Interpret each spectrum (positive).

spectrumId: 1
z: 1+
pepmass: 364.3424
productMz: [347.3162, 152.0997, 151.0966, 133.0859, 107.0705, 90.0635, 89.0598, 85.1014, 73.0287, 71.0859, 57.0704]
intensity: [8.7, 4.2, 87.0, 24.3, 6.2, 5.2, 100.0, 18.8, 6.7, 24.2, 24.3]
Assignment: [M+NH4]+ of C20H42O4; a weak lead is 2-[2-(2-tetradecoxyethoxy)ethoxy]ethanol, CCCCCCCCCCCCCCOCCOCCOCCO or something close to it. Class: Organooxygen compounds. Confidence 0.59. Eluted at 5.7 min.
Structure candidates for C20H42O4 [M+NH4]+, most likely first: 0.59 2-[2-(2-tetradecoxyethoxy)ethoxy]ethanol, CCCCCCCCCCCCCCOCCOCCOCCO; 0.41 not listed
Peak formulas, by exact mass: 57.0704 C4H9+; 71.0859 C5H11+; 73.0287 C3H5O2+; 85.1014 C6H13+; 107.0705 C4H11O3+; 151.0966 C6H15O4+; 347.3162 C20H43O4+ (NH3 lost)

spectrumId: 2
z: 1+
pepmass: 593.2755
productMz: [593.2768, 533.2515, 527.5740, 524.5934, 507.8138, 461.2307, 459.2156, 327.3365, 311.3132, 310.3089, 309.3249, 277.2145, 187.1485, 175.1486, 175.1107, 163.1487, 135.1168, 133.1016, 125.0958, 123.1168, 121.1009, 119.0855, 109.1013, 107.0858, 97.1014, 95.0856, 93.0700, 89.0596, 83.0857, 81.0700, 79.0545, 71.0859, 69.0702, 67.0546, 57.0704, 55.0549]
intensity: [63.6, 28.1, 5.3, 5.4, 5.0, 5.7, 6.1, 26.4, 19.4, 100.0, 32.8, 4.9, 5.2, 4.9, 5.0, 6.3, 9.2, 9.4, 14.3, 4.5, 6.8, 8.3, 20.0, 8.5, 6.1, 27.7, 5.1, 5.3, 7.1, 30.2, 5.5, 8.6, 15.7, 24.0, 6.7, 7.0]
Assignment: Low-mass fragments fit 163.1487 C12H19+, 135.1168 C10H15+, 119.0855 C9H11+, 109.1013 C8H13+, 107.0858 C8H11+, 97.1014 C7H13+, 95.0856 C7H11+, 93.0700 C7H9+, 89.0596 C4H9O2+, 83.0857 C6H11+, 81.0700 C6H9+, 79.0545 C6H7+, 71.0859 C5H11+, 69.0702 C5H9+, 67.0546 C5H7+, 57.0704 C4H9+, 55.0549 C4H7+. Eluted at 5.7 min.

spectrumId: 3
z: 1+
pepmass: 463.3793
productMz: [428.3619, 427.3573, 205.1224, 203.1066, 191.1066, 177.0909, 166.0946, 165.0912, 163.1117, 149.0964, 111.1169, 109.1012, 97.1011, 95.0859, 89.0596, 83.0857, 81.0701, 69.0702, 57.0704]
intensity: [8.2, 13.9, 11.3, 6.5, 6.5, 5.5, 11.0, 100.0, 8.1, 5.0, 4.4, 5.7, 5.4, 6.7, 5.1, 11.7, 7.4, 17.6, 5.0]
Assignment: [M+H]+ of C29H50O4; a weak lead is Cc1c(C)c2c(c(C)c1O)CCC(C)(CCCC(C)CCCC(C)(O)CCCC(C)(C)O)O2 or something close to it. Class: Prenol lipids. Confidence 0.51. Eluted at 5.7 min.
Structure candidates for C29H50O4 [M+H]+, most likely first: 0.15 Cc1c(C)c2c(c(C)c1O)CCC(C)(CCCC(C)CCCC(C)(O)CCCC(C)(C)O)O2; 0.05 Cc1c(C)c2c(c(C)c1O)CCC(C)(CCCC(C)CC(O)CC(C)CCCC(C)(C)O)O2; 0.80 not listed
Peak formulas, by exact mass: 57.0704 C4H9+; 69.0702 C5H9+; 81.0701 C6H9+; 83.0857 C6H11+; 95.0859 C7H11+; 97.1011 C7H13+; 109.1012 C8H13+; 111.1169 C8H15+; 149.0964 C10H13O+; 163.1117 C11H15O+; 165.0912 C10H13O2+; 177.0909 C11H13O2+; 191.1066 C12H15O2+; 203.1066 C13H15O2+; 205.1224 C13H17O2+; 427.3573 C29H47O2+ (2 H2O lost)

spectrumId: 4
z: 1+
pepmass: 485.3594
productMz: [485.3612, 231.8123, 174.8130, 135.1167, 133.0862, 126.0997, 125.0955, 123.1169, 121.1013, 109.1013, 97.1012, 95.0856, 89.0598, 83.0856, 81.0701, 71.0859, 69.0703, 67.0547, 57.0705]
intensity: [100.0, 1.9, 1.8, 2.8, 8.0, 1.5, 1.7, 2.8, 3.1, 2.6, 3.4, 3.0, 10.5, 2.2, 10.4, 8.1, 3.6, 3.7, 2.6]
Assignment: Ion formula probably C29H50NaO4+. This ion alone may not settle the call. Confidence 0.79. Eluted at 5.7 min.
Peak formulas, by exact mass: 57.0705 C4H9+; 67.0547 C5H7+; 69.0703 C5H9+; 71.0859 C5H11+; 81.0701 C6H9+; 83.0856 C6H11+; 95.0856 C7H11+; 97.1012 C7H13+; 109.1013 C8H13+; 123.1169 C9H15+; 125.0955 C8H13O+; 135.1167 C10H15+; 485.3612 C29H50NaO4+ precursor

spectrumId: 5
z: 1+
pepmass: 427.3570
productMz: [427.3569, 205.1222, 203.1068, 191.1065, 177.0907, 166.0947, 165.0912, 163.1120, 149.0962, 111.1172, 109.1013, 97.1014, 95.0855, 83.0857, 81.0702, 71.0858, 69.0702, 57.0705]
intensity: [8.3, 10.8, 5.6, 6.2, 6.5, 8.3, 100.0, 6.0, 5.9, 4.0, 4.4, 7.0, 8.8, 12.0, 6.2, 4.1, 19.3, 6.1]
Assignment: Ion C29H47O2+, likely [M+H]+ of C29H46O2; structure open. Class: Prenol lipids. Confidence 0.84. Eluted at 5.7 min.
Structure candidates for C29H46O2 [M+H]+, most likely first: 0.49 CC(C)=CCCC(C)=CCCC(C)CCCC1(C)CCc2c(C)c(O)c(C)c(C)c2O1; 0.51 not listed
Peak formulas, by exact mass: 57.0705 C4H9+; 69.0702 C5H9+; 71.0858 C5H11+; 81.0702 C6H9+; 83.0857 C6H11+; 95.0855 C7H11+; 97.1014 C7H13+; 109.1013 C8H13+; 111.1172 C8H15+; 149.0962 C10H13O+; 163.1120 C11H15O+; 165.0912 C10H13O2+; 177.0907 C11H13O2+; 191.1065 C12H15O2+; 203.1068 C13H15O2+; 205.1222 C13H17O2+; 427.3569 C29H47O2+ precursor

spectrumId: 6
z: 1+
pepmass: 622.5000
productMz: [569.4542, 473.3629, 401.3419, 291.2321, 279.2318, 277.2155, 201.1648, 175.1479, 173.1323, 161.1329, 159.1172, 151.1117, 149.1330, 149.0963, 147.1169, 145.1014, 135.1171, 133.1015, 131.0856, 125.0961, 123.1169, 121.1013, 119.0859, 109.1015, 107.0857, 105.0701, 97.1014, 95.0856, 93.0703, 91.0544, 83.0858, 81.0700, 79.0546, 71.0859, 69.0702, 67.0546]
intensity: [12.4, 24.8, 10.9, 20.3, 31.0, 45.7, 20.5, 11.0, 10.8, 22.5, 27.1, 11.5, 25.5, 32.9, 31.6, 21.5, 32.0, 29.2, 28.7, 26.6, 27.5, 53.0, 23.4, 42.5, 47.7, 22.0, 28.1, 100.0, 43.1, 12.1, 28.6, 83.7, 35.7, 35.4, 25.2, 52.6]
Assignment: Low-mass fragments fit 173.1323 C13H17+, 161.1329 C12H17+, 159.1172 C12H15+, 149.1330 C11H17+, 147.1169 C11H15+, 145.1014 C11H13+, 135.1171 C10H15+, 131.0856 C10H11+, 123.1169 C9H15+, 119.0859 C9H11+, 109.1015 C8H13+, 107.0857 C8H11+, 105.0701 C8H9+, 97.1014 C7H13+, 95.0856 C7H11+, 93.0703 C7H9+, 91.0544 C7H7+, 83.0858 C6H11+, 81.0700 C6H9+, 79.0546 C6H7+, 71.0859 C5H11+, 69.0702 C5H9+, 67.0546 C5H7+. Formula candidates: C37H68NO6+ (100% of fragment height). Eluted at 5.7 min.

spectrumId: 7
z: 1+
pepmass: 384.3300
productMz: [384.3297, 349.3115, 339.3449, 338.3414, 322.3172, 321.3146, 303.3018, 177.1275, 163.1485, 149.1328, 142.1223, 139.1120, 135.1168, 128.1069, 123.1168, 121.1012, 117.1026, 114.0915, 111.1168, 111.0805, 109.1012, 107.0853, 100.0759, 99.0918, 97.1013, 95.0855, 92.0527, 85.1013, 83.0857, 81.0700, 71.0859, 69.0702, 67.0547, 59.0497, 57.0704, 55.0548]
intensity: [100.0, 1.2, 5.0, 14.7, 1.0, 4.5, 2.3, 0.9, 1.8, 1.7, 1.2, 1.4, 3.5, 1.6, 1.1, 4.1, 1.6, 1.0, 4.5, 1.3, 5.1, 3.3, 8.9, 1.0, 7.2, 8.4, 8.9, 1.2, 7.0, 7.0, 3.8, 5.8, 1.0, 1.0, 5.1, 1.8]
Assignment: Formula candidates: C23H46NOS+ (92% of fragment height). Top candidate: [M+H]+ of C23H45NOS. Assuming C23H46NOS+: fragment formulas: 338.3414 C22H44NO+, 321.3146 C22H41O+, 177.1275 C12H17O+, 163.1485 C12H19+, 149.1328 C11H17+, 142.1223 C8H16NO+, 139.1120 C9H15O+, 135.1168 C10H15+, 128.1069 C7H14NO+, 123.1168 C9H15+, 114.0915 C6H12NO+, 111.1168 C8H15+, 111.0805 C7H11O+, 109.1012 C8H13+, 107.0853 C8H11+, 100.0759 C5H10NO+, 97.1013 C7H13+, 95.0855 C7H11+, 92.0527 C3H10NS+, 85.1013 C6H13+, 83.0857 C6H11+, 81.0700 C6H9+, 71.0859 C5H11+, 69.0702 C5H9+, 67.0547 C5H7+, 59.0497 C3H7O+, 57.0704 C4H9+, 55.0548 C4H7+. Eluted at 5.8 min.

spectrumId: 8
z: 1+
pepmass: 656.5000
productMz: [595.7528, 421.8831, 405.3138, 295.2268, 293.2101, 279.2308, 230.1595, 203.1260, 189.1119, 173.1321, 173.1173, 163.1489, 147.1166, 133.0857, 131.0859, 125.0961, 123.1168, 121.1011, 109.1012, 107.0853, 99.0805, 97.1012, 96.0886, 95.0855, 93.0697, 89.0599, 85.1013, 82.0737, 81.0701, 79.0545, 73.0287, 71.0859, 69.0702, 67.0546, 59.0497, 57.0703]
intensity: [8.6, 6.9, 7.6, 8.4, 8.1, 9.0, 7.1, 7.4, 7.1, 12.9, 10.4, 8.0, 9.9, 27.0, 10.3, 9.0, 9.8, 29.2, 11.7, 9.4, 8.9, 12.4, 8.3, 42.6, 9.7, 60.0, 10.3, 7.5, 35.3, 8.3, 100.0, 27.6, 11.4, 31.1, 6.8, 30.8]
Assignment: Low-mass fragments fit 163.1489 C12H19+, 147.1166 C11H15+, 131.0859 C10H11+, 123.1168 C9H15+, 109.1012 C8H13+, 107.0853 C8H11+, 97.1012 C7H13+, 95.0855 C7H11+, 93.0697 C7H9+, 89.0599 C4H9O2+, 85.1013 C6H13+, 81.0701 C6H9+, 79.0545 C6H7+, 73.0287 C3H5O2+, 71.0859 C5H11+, 69.0702 C5H9+, 67.0546 C5H7+, 59.0497 C3H7O+, 57.0703 C4H9+. Eluted at 5.8 min.

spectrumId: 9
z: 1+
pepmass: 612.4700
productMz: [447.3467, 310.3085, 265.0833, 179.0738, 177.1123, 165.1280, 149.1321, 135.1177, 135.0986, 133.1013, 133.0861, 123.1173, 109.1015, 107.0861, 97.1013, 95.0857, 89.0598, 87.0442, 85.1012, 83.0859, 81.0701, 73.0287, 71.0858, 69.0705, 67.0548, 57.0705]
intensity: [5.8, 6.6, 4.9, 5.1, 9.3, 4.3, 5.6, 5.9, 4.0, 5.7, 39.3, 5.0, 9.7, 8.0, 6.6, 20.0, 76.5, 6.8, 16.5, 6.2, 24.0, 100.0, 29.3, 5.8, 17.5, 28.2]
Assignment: Ion C31H66NO10+, likely [M+NH4]+ of C31H62O10; structure open. This scan alone may not settle the call. Confidence 0.89. Eluted at 5.8 min.
Peak formulas, by exact mass: 57.0705 C4H9+; 67.0548 C5H7+; 69.0705 C5H9+; 71.0858 C5H11+; 73.0287 C3H5O2+; 81.0701 C6H9+; 83.0859 C6H11+; 85.1012 C6H13+; 87.0442 C4H7O2+; 89.0598 C4H9O2+; 95.0857 C7H11+; 97.1013 C7H13+; 107.0861 C8H11+; 109.1015 C8H13+; 123.1173 C9H15+; 135.1177 C10H15+; 149.1321 C11H17+; 165.1280 C11H17O+; 177.1123 C8H17O4+; 310.3085 C20H40NO+

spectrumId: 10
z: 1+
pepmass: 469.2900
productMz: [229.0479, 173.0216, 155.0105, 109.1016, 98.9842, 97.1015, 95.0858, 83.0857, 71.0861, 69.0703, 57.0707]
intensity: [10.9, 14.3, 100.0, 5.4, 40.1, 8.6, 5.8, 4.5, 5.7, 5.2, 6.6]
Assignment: Likely the lipid LPG O-16:1 (C22H45O8P, [M+H]+). This scan alone may not settle the call. Confidence 0.80. Eluted at 5.8 min.
Peak formulas, by exact mass: 57.0707 C4H9+; 69.0703 C5H9+; 71.0861 C5H11+; 83.0857 C6H11+; 95.0858 C7H11+; 97.1015 C7H13+; 98.9842 H4O4P+; 109.1016 C8H13+; 155.0105 C3H8O5P+; 173.0216 C3H10O6P+

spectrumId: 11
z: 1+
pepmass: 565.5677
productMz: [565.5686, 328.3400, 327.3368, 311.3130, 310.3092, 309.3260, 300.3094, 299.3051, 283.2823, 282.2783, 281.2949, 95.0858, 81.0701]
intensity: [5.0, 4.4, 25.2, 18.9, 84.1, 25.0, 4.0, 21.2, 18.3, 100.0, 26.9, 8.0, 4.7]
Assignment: [M+H]+ of C36H72N2O2; probably N-[2-(hexadecanoylamino)ethyl]octadecanamide, CCCCCCCCCCCCCCCCCC(=O)NCCNC(=O)CCCCCCCCCCCCCCC or a near isomer. Class: Fatty Acyls. Confidence 0.73. Eluted at 5.8 min.
Structure candidates for C36H72N2O2 [M+H]+, most likely first: 0.73 N-[2-(hexadecanoylamino)ethyl]octadecanamide, CCCCCCCCCCCCCCCCCC(=O)NCCNC(=O)CCCCCCCCCCCCCCC; 0.27 not listed
Peak formulas, by exact mass: 81.0701 C6H9+; 95.0858 C7H11+; 281.2949 C18H37N2+; 282.2783 C18H36NO+; 299.3051 C18H39N2O+; 309.3260 C20H41N2+; 310.3092 C20H40NO+; 327.3368 C20H43N2O+; 565.5686 C36H73N2O2+ precursor

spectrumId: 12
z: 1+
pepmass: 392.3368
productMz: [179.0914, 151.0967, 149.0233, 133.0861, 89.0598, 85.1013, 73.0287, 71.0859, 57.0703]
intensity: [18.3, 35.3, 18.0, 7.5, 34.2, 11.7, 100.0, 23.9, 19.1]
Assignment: Ion C21H46NO5+, likely [M+NH4]+ of C21H42O5; structure open. Confidence 0.78. Eluted at 5.8 min.
Structure candidates for C21H42O5 [M+NH4]+, most likely first: 0.19 CCCCCCCCCCCCCCOCCOCCOCCOC=O (in silico); 0.81 not listed
Peak formulas, by exact mass: 57.0703 C4H9+; 71.0859 C5H11+; 73.0287 C3H5O2+; 85.1013 C6H13+; 151.0967 C6H15O4+; 179.0914 C7H15O5+

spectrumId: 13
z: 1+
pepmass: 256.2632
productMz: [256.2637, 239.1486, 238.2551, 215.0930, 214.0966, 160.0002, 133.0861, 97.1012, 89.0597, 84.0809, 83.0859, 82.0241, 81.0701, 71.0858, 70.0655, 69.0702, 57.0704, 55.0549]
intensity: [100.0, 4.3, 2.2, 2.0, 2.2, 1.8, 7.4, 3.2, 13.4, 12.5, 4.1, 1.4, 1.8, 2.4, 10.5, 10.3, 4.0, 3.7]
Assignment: Ion formula probably C16H34NO+. Confidence 0.79. Eluted at 5.8 min.
Peak formulas, by exact mass: 55.0549 C4H7+; 57.0704 C4H9+ (C12H25NO lost); 69.0702 C5H9+ (C11H25NO lost); 70.0655 C4H8N+ (C12H26O lost); 71.0858 C5H11+ (C11H23NO lost); 81.0701 C6H9+ (C10H25NO lost); 83.0859 C6H11+ (C10H23NO lost); 84.0809 C5H10N+ (C11H24O lost); 97.1012 C7H13+ (C9H21NO lost); 256.2637 C16H34NO+ precursor

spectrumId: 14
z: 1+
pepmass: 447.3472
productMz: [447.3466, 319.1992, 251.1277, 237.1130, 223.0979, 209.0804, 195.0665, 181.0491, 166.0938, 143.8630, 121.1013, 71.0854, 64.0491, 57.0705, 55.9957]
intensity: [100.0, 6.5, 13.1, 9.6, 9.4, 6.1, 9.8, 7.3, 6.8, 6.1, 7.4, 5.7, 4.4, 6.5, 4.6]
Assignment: Ion formula probably C28H47O4+. Confidence 0.52. Eluted at 5.9 min.
Peak formulas, by exact mass: 57.0705 C4H9+; 71.0854 C5H11+; 181.0491 C9H9O4+; 195.0665 C10H11O4+; 209.0804 C11H13O4+; 223.0979 C12H15O4+; 237.1130 C13H17O4+; 251.1277 C14H19O4+ (C14H28 lost); 447.3466 C28H47O4+ precursor

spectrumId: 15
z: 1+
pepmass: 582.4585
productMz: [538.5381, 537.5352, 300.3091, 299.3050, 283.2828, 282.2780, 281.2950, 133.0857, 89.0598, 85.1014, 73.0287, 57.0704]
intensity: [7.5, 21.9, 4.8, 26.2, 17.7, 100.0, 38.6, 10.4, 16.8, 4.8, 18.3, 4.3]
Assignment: Ion formula probably C30H64NO9+. Confidence 0.56. Eluted at 5.9 min.
Peak formulas, by exact mass: 57.0704 C4H9+; 73.0287 C3H5O2+; 85.1014 C6H13+; 89.0598 C4H9O2+; 282.2780 C18H36NO+

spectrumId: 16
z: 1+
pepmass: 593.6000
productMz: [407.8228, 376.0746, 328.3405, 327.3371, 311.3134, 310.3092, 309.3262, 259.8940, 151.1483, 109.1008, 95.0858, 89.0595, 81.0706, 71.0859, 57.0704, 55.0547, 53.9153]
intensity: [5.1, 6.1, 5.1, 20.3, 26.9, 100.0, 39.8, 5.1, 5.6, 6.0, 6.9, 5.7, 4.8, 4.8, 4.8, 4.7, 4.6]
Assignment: [M+H]+ of C38H76N2O2; probably CCCCCCCCCCCCCCCCCC(=O)NCCNC(=O)CCCCCCCCCCCCCCCCC or a near isomer. Class: Fatty Acyls. Confidence 0.73. Eluted at 5.9 min.
Structure candidates for C38H76N2O2 [M+H]+, most likely first: 0.73 CCCCCCCCCCCCCCCCCC(=O)NCCNC(=O)CCCCCCCCCCCCCCCCC; 0.27 not listed
Peak formulas, by exact mass: 55.0547 C4H7+; 57.0704 C4H9+; 71.0859 C5H11+; 81.0706 C6H9+; 95.0858 C7H11+; 109.1008 C8H13+; 151.1483 C11H19+; 309.3262 C20H41N2+; 310.3092 C20H40NO+; 327.3371 C20H43N2O+

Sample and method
Sample origin: Mus musculus
Instrument: Q Exactive
Preparation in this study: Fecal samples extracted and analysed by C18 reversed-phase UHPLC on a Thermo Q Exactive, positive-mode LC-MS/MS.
This injection: time: before sleep disruption; material: feces; latitude and longitude as deposited: 42.06 N, 87.67 W; treatment: control (no sleep disruption); medium: regular chow diet; strain: C57BL/6N; method: C18 RP UHPLC, Q Exactive, positive mode
Dataset: ONR MouseStudy
Repository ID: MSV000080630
